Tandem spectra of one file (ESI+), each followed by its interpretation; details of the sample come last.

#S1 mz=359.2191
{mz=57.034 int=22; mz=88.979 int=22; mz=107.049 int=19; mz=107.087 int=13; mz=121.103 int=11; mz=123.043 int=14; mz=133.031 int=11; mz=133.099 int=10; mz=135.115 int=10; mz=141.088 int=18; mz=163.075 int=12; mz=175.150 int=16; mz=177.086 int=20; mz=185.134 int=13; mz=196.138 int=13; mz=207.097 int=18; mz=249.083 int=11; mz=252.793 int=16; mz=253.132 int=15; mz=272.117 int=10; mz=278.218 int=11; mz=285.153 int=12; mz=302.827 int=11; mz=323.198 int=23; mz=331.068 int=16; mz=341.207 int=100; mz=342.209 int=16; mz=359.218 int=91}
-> Likely formula C20H32O4 ([M+Na]+, ion C20H32NaO4+).

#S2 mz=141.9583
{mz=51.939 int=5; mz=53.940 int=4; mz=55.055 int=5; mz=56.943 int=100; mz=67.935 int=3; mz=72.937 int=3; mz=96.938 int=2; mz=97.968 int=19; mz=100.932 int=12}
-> Likely inorganic or metal-containing ion.

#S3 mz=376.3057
{mz=43.018 int=11 <C2H3O+>; mz=43.055 int=5 <C3H7+>; mz=45.034 int=30 <C2H5O+>; mz=55.054 int=3; mz=57.070 int=12 <C4H9+>; mz=59.049 int=6 <C3H7O+>; mz=69.070 int=12 <C5H9+>; mz=81.070 int=4 <C6H9+>; mz=83.086 int=21 <C6H11+>; mz=89.060 int=42; mz=93.070 int=8 <C7H9+>; mz=95.085 int=36 <C7H11+>; mz=97.064 int=7 <C6H9O+>; mz=107.085 int=22 <C8H11+>; mz=109.101 int=31 <C8H13+>; mz=111.080 int=4; mz=119.084 int=4; mz=121.100 int=20 <C9H13+>; mz=123.117 int=6 <C9H15+>; mz=125.096 int=8 <C8H13O+>; mz=133.086 int=13; mz=135.116 int=100 <C10H15+>; mz=149.132 int=19 <C11H17+>; mz=151.096 int=51 <C6H15O4+>; mz=151.147 int=4; mz=153.126 int=25 <C10H17O+>; mz=191.178 int=23 <C14H23+>; mz=209.188 int=11}
-> Likely formula C20H38O5 ([M+NH4]+, ion C20H42NO5+).

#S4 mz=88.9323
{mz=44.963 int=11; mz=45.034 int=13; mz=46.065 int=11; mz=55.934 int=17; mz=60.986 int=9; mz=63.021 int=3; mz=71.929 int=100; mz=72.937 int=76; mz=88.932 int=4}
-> Likely inorganic or metal-containing ion.

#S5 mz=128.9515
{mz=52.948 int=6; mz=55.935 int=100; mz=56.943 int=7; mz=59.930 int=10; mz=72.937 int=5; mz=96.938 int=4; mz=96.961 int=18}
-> Likely inorganic or metal-containing ion.

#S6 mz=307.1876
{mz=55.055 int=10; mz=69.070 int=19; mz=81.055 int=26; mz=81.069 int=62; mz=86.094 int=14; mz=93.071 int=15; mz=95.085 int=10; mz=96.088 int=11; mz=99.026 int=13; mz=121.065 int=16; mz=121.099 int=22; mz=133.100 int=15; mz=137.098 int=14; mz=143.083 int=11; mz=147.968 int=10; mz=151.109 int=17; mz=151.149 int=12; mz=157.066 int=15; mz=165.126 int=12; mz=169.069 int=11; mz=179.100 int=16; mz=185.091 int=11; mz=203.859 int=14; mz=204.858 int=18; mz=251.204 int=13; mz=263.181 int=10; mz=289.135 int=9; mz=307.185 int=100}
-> Low-mass fragments fit 133.100 C10H13+, 95.085 C7H11+, 81.069 C6H9+, 69.070 C5H9+. Formula: undetermined. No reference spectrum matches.

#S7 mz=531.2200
{mz=309.183 int=2; mz=341.109 int=1; mz=342.114 int=2; mz=355.187 int=24 <C20H28NaO4+>; mz=356.189 int=3; mz=485.213 int=3 <C25H34NaO8+ (CH2O2 lost)>; mz=531.219 int=100 <C26H36NaO10+ precursor>}
-> Likely formula C26H36O10 ([M+Na]+, ion C26H36NaO10+).

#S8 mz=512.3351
{mz=45.035 int=2; mz=60.082 int=2; mz=86.097 int=5 <C5H12N+>; mz=104.107 int=81 <C5H14NO+>; mz=124.999 int=3; mz=125.131 int=2; mz=184.072 int=68 <C5H15NO4P+>; mz=258.106 int=2; mz=295.067 int=2; mz=311.256 int=4 <C19H35O3+>; mz=396.138 int=4; mz=424.128 int=2; mz=494.323 int=13 <C24H49NO7P+ (H2O lost)>; mz=495.323 int=5; mz=512.333 int=100 <C24H51NO8P+ precursor>}
-> A weak lead: LPC 16:0;O, C24H50NO8P, [M+H]+.

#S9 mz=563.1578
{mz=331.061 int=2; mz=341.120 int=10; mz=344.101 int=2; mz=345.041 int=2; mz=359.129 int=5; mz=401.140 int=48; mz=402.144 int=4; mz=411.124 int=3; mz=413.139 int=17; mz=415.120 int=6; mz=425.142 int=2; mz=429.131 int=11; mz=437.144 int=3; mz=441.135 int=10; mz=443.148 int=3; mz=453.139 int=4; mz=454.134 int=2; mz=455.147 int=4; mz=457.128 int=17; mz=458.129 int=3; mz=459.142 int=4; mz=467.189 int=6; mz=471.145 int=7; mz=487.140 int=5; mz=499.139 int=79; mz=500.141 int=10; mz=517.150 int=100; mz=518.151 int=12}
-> Losses from the precursor: CH2O2 to 517.150, CH2O2 + H2O to 499.139. Formula: undetermined. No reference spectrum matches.

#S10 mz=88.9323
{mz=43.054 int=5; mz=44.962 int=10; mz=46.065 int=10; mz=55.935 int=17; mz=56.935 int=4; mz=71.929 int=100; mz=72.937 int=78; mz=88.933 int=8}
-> Likely inorganic or metal-containing ion.

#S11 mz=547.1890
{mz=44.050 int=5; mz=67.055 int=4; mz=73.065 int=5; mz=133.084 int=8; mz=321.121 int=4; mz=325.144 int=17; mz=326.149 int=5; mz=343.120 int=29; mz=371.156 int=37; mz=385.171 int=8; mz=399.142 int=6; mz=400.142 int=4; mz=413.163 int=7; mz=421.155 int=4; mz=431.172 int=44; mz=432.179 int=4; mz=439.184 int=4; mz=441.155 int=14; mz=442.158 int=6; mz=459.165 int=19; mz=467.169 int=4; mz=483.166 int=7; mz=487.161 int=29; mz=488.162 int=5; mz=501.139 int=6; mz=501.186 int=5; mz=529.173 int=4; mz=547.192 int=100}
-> Losses from the precursor: C6H8O6 to 371.156. Low-mass fragments fit 73.065 C4H9O+. Formula: undetermined. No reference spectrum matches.

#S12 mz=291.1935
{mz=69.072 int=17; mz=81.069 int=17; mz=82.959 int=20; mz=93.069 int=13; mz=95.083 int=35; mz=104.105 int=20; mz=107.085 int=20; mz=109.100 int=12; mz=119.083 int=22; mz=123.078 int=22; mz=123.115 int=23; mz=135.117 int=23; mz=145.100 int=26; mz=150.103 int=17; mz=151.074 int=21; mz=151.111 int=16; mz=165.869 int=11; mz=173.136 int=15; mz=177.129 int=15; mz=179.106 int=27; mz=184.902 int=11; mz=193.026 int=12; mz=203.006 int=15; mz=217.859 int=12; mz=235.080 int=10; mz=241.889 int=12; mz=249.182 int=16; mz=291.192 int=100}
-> Losses from the precursor: C2H2O to 249.182. Low-mass fragments fit 151.111 C10H15O+, 135.117 C10H15+, 107.085 C8H11+, 93.069 C7H9+, 81.069 C6H9+. Formula: undetermined. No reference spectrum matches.

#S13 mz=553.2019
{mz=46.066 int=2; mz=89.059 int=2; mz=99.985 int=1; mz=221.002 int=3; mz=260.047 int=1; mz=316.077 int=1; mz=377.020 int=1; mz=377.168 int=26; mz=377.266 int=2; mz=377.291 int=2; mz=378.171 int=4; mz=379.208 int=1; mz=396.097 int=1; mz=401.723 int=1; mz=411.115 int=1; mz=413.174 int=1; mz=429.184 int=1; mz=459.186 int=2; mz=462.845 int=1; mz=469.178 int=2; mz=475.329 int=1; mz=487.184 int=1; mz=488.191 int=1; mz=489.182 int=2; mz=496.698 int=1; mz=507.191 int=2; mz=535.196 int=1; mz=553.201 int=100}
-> Losses from the precursor: C6H8O6 to 377.168. Low-mass fragments fit 89.059 C4H9O2+. Formula: undetermined. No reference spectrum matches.

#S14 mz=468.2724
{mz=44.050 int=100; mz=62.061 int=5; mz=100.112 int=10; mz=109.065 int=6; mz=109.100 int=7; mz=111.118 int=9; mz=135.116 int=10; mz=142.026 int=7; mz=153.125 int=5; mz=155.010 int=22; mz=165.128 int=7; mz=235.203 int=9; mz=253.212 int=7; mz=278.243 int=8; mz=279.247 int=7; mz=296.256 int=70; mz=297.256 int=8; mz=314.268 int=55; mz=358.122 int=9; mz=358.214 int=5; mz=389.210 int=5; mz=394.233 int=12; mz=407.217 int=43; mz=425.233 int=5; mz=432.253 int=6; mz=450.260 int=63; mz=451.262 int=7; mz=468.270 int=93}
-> Losses from the precursor: H2O to 450.260. Formula candidates: C21H43NO8P+ (77% of fragment height); C26H39NNaO5+ (78% of fragment height). The first would be C21H42NO8P as [M+H]+. If C21H43NO8P+: main product ions: 450.260 C21H41NO7P+, 407.217 C19H36O7P+, 394.233 C18H37NO6P+, 358.214 C18H33NO4P+, 314.268 C18H36NO3+, 296.256 C18H34NO2+, 165.128 C11H17O+, 155.010 C3H8O5P+, 142.026 C2H9NO4P+, 135.116 C10H15+, 109.100 C8H13+, 109.065 C7H9O+, 100.112 C6H14N+, 62.061 C2H8NO+, 44.050 C2H6N+. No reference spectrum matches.

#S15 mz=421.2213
{mz=69.069 int=4; mz=81.069 int=21 <C6H9+>; mz=93.069 int=4; mz=95.084 int=8 <C7H11+>; mz=109.076 int=4; mz=122.103 int=5; mz=137.131 int=4; mz=144.096 int=3; mz=145.098 int=3; mz=149.133 int=5 <C11H17+>; mz=153.021 int=2; mz=163.001 int=5; mz=165.033 int=2; mz=181.010 int=7 <C6H6NaO5+>; mz=189.124 int=3; mz=192.035 int=3; mz=199.020 int=39 <C6H8NaO6+>; mz=216.143 int=3; mz=217.030 int=100; mz=231.173 int=4; mz=245.186 int=92 <C15H26NaO+>; mz=246.187 int=5; mz=262.955 int=2; mz=265.052 int=2; mz=277.015 int=3; mz=403.207 int=5 <C21H32NaO6+ (H2O lost)>; mz=404.168 int=3; mz=421.222 int=38 <C21H34NaO7+ precursor>}
-> Ion formula C21H34NaO7+; adduct and structure open.

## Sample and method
Organism or sample type: Homo sapiens
Acquired on: 6545 Q-TOF LC/MS
Data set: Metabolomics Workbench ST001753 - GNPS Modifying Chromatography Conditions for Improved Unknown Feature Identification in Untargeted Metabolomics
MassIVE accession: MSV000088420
